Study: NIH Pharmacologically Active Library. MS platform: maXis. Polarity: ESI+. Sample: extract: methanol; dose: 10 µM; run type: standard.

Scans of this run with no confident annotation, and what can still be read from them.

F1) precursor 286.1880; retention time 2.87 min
(121.0646 100) [C8H9O+ loss of C9H15N3] | (153.0712 11) [C12H9+ loss of C5H15N3O] | (241.1288 11) | (122.0683 10) | (75.0317 10) | (95.9477 10) | (171.0723 9) | (217.9490 9) | (183.1034 8) | (112.1278 8) | (51.0444 7) | (171.1088 7) | (159.0282 7) | (91.0539 6) [C7H7+ loss of C10H17N3O]
What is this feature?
[M+H]+ of C17H23N3O; a weak lead is Mepyramine, COc1ccc(CN(CCN(C)C)c2ccccn2)cc1 or something close to it. (p = 0.58).
Chance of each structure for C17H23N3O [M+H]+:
Mepyramine, COc1ccc(CN(CCN(C)C)c2ccccn2)cc1 (34%)
not listed (66%)

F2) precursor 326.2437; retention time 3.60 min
(197.0965 100) [C14H13O+ loss of C8H19N] | (284.2003 65) [C19H26NO+ loss of C3H6] | (147.0809 54) [C10H11O+ loss of C12H21N] | (326.2472 49) [C22H32NO+ precursor] | (121.0649 45) [C8H9O+] | (182.0724 29) | (119.0875 28) | (179.0839 25) [C14H11+ loss of C8H21NO] | (198.0976 23) | (285.2064 21) | (115.0558 19) [C9H7+] | (154.0801 18) | (169.1033 14) | (117.0706 14) [C9H9+]
What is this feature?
[M+H]+ of C22H31NO; best candidate, uncertain: tolterodine, Cc1ccc(O)c(C(CCN(C(C)C)C(C)C)c2ccccc2)c1. (p = 0.58).
Chance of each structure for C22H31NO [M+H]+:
tolterodine, Cc1ccc(O)c(C(CCN(C(C)C)C(C)C)c2ccccc2)c1 (58%)
not listed (42%)

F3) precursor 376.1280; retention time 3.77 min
(144.0451 100) [C9H6NO+] | (128.0549 31) | (174.0589 27) | (186.0514 19) [C6H8N3O4+ loss of C15H10] | (145.0481 12) | (146.0641 12) | (305.8851 10) | (57.9330 9) | (130.0487 8) [C5H8NO3+] | (199.0883 8) [C12H11N2O+ loss of C9H7NO3] | (194.7813 8) | (200.0865 8) | (205.1325 8) | (319.1885 7)
What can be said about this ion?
Best ion formula, uncertain: C21H18N3O4+. (p = 0.56)

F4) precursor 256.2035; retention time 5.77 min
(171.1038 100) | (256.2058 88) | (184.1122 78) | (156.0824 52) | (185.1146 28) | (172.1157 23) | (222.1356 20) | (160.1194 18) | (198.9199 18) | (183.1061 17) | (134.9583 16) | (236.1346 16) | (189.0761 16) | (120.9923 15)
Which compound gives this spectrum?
Best ion formula, uncertain: C18H26N+. Some main peaks are unassigned, so the spectrum may be mixed.
